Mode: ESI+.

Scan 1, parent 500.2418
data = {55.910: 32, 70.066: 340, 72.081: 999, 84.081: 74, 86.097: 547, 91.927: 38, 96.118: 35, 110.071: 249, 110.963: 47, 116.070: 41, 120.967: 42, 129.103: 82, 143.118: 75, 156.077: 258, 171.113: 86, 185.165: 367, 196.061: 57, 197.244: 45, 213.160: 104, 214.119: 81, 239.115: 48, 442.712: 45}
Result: Fragments with one fitting formula: 171.113 C8H15N2O2+, 156.077 C6H10N3O2+, 143.118 C7H15N2O+, 110.071 C5H8N3+, 86.097 C5H12N+, 84.081 C5H10N+, 72.081 C4H10N+, 70.066 C4H8N+. Ranked ion formulas (unconfirmed): C23H38N3O7S+ (86% of fragment height). RT 104 s.

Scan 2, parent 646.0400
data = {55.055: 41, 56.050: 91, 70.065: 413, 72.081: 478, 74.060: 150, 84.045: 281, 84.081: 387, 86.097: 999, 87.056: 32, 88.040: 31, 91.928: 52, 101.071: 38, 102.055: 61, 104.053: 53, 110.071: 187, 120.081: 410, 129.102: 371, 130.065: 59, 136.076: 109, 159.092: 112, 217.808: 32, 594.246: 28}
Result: Fragments with one fitting formula: 159.092 C10H11N2+, 136.076 C8H10NO+, 130.065 C9H8N+, 120.081 C8H10N+, 110.071 C5H8N3+, 102.055 C4H8NO2+, 86.097 C5H12N+, 84.081 C5H10N+, 84.045 C4H6NO+, 74.060 C3H8NO+, 72.081 C4H10N+, 70.065 C4H8N+, 56.050 C3H6N+. RT 243 s.

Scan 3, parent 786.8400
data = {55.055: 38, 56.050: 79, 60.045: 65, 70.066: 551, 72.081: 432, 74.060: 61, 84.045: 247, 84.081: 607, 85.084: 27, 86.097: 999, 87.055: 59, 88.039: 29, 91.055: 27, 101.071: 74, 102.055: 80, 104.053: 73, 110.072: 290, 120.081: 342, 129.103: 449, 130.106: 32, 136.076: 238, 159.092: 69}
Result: Fragments with one fitting formula: 159.092 C10H11N2+, 136.076 C8H10NO+, 120.081 C8H10N+, 110.072 C5H8N3+, 102.055 C4H8NO2+, 101.071 C4H9N2O+, 87.055 C3H7N2O+, 86.097 C5H12N+, 84.081 C5H10N+, 84.045 C4H6NO+, 74.060 C3H8NO+, 72.081 C4H10N+, 70.066 C4H8N+, 60.045 C2H6NO+, 56.050 C3H6N+. RT 264 s.

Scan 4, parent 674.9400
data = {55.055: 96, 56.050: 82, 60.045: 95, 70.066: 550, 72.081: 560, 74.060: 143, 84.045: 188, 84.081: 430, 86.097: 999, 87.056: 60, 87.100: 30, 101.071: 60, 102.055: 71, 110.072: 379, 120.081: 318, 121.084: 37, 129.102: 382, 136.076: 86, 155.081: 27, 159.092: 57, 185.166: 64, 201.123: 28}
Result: Fragments with one fitting formula: 159.092 C10H11N2+, 136.076 C8H10NO+, 120.081 C8H10N+, 110.072 C5H8N3+, 102.055 C4H8NO2+, 101.071 C4H9N2O+, 87.056 C3H7N2O+, 86.097 C5H12N+, 84.081 C5H10N+, 84.045 C4H6NO+, 74.060 C3H8NO+, 72.081 C4H10N+, 70.066 C4H8N+, 60.045 C2H6NO+, 56.050 C3H6N+, 55.055 C4H7+. RT 267 s.

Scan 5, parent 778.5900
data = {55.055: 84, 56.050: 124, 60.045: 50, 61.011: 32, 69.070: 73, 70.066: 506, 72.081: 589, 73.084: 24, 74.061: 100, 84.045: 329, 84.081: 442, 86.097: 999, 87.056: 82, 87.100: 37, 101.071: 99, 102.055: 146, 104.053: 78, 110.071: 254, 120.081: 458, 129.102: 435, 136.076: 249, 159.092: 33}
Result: Fragments with one fitting formula: 136.076 C8H10NO+, 120.081 C8H10N+, 110.071 C5H8N3+, 102.055 C4H8NO2+, 101.071 C4H9N2O+, 87.056 C3H7N2O+, 86.097 C5H12N+, 84.081 C5H10N+, 84.045 C4H6NO+, 74.061 C3H8NO+, 72.081 C4H10N+, 70.066 C4H8N+, 69.070 C5H9+, 60.045 C2H6NO+, 56.050 C3H6N+, 55.055 C4H7+. RT 277 s.

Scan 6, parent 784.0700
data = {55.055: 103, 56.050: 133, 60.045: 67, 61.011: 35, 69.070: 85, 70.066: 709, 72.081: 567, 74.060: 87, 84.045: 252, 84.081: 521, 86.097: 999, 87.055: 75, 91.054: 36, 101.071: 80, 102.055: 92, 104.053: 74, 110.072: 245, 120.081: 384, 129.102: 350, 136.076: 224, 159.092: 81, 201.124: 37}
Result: Fragments with one fitting formula: 159.092 C10H11N2+, 136.076 C8H10NO+, 120.081 C8H10N+, 110.072 C5H8N3+, 102.055 C4H8NO2+, 101.071 C4H9N2O+, 87.055 C3H7N2O+, 86.097 C5H12N+, 84.081 C5H10N+, 84.045 C4H6NO+, 74.060 C3H8NO+, 72.081 C4H10N+, 70.066 C4H8N+, 69.070 C5H9+, 60.045 C2H6NO+, 56.050 C3H6N+, 55.055 C4H7+. RT 277 s.

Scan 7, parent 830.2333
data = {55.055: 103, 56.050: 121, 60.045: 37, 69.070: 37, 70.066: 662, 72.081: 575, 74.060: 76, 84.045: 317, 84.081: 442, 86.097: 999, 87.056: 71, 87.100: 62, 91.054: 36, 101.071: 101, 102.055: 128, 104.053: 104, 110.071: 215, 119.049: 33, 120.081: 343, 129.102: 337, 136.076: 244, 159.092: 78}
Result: Fragments with one fitting formula: 159.092 C10H11N2+, 136.076 C8H10NO+, 120.081 C8H10N+, 110.071 C5H8N3+, 102.055 C4H8NO2+, 101.071 C4H9N2O+, 87.056 C3H7N2O+, 86.097 C5H12N+, 84.081 C5H10N+, 84.045 C4H6NO+, 74.060 C3H8NO+, 72.081 C4H10N+, 70.066 C4H8N+, 56.050 C3H6N+, 55.055 C4H7+. RT 298 s.

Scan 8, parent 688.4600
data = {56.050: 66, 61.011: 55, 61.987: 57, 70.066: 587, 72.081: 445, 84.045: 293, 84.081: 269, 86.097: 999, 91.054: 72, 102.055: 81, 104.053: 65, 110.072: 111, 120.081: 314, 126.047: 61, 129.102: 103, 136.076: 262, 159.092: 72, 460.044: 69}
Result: Fragments with one fitting formula: 159.092 C10H11N2+, 136.076 C8H10NO+, 120.081 C8H10N+, 110.072 C5H8N3+, 102.055 C4H8NO2+, 91.054 C7H7+, 86.097 C5H12N+, 84.081 C5H10N+, 84.045 C4H6NO+, 72.081 C4H10N+, 70.066 C4H8N+, 56.050 C3H6N+. RT 325 s.

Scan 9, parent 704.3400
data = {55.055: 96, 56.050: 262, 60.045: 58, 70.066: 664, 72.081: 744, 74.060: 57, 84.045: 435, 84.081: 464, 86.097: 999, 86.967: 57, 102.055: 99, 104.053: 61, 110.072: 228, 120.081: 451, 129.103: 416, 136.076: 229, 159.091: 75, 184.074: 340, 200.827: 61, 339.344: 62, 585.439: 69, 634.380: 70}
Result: Fragments with one fitting formula: 159.091 C10H11N2+, 136.076 C8H10NO+, 120.081 C8H10N+, 110.072 C5H8N3+, 102.055 C4H8NO2+, 86.097 C5H12N+, 84.081 C5H10N+, 84.045 C4H6NO+, 74.060 C3H8NO+, 72.081 C4H10N+, 70.066 C4H8N+, 60.045 C2H6NO+, 56.050 C3H6N+, 55.055 C4H7+. RT 330 s.

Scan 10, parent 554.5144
data = {57.070: (73, "C4H9+"), 60.045: (999, "C2H6NO+"), 69.070: (82, "C5H9+"), 79.054: (111, "C6H7+"), 81.071: (79, "C6H9+"), 83.086: (71, "C6H11+"), 85.934: 85, 93.070: (71, "C7H9+"), 95.086: (73, "C7H11+"), 100.086: 73, 100.105: 72, 107.086: (89, "C8H11+"), 224.914: 72, 238.732: 73, 252.270: (89, "C17H34N+"), 264.243: 82, 264.267: 557, 265.251: 90, 282.280: (597, "C18H36NO+"), 300.291: (130, "C18H38NO2+"), 360.109: 79, 554.516: (455, "C34H68NO4+ precursor")}
Result: C34H68NO4+; most likely C34H67NO4 as [M+H]+. No structure assigned. (p = 0.90). RT 552 s.

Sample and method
Organism: Mus musculus
Mass spectrometer: Q Exactive
Method: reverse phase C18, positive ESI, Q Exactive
Extract: methanol-water (1:1)
Dataset: ABX 3D Mouse Plates 1-16
